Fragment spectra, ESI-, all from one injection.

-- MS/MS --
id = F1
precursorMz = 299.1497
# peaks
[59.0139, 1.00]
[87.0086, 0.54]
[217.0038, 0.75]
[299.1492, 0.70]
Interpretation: Ion formula probably C15H23O6-. This scan alone may not settle the call. (p = 0.72) The spectrum may be mixed. Retention time: 253 s. Collision energy 30.
Annotated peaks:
  59.0139 C2H3O2-
  87.0086 C3H3O3-
  299.1492 C15H23O6- (precursor)

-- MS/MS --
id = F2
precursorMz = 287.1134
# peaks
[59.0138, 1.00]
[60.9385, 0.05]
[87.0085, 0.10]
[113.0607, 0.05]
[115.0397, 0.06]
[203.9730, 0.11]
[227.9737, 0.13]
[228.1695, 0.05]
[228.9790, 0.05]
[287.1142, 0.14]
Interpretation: Ion formula probably C13H19O7-. (p = 0.56) The spectrum may be mixed. Retention time: 253 s. Collision energy 30.
Annotated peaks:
  59.0138 C2H3O2-
  87.0085 C3H3O3-
  113.0607 C6H9O2-
  115.0397 C5H7O3-
  287.1142 C13H19O7- (precursor)

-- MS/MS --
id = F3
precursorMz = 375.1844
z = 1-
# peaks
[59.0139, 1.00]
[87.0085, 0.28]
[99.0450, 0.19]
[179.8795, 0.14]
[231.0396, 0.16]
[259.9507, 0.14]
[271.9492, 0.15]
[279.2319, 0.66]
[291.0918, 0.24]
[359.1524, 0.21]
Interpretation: Not annotated. The spectrum may be mixed. Retention time: 253 s. Collision energy 30.

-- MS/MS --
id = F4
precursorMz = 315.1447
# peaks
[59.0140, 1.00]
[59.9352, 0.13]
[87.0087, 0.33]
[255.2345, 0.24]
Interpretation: Ion formula probably C15H23O7-. This scan alone may not settle the call. (p = 0.71). Retention time: 253 s. Collision energy 30.
Annotated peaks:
  59.0140 C2H3O2-
  87.0087 C3H3O3-

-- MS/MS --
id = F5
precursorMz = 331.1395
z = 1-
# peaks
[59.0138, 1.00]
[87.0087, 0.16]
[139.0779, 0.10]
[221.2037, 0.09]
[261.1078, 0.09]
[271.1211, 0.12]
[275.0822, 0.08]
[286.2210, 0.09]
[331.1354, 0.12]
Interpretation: Ion formula C15H23O8-; adduct and structure open. This scan alone may not settle the call. (p = 0.96). Retention time: 253 s. Collision energy 30.
Annotated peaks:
  59.0138 C2H3O2-
  87.0087 C3H3O3-

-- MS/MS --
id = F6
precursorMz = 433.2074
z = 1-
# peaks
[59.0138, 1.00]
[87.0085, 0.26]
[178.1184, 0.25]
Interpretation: Ion formula probably C20H33O10-. (p = 0.64). Retention time: 253 s. Collision energy 30.
Annotated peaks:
  59.0138 C2H3O2-
  87.0085 C3H3O3-

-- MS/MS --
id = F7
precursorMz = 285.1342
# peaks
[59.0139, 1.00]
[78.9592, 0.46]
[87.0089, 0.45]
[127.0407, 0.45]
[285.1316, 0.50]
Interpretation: Ion formula probably C14H21O6-. (p = 0.89) The spectrum may be mixed. Retention time: 253 s. Collision energy 30.
Annotated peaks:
  59.0139 C2H3O2-
  87.0089 C3H3O3-
  127.0407 C6H7O3-
  285.1316 C14H21O6- (precursor)

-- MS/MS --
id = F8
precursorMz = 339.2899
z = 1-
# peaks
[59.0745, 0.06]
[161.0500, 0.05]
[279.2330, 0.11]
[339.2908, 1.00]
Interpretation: Ion formula C21H39O3-; adduct and structure open. Retention time: 253 s. Collision energy 30.

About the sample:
Organism or sample type: Caenorhabditis elegans
MS platform: Thermo Orbitrap ID-X Tribrid
Preparation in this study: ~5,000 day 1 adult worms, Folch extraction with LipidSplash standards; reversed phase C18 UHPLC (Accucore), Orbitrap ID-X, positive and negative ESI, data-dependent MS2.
Sample: time: day 1 adult; material: whole worms (day 1 adults); medium: NGM plates with OP50, 51 mM NaCl; method: negative mode lipidomics, C18; genotype: osm-8(dr170) ptr-23(dr180) double mutant
Project: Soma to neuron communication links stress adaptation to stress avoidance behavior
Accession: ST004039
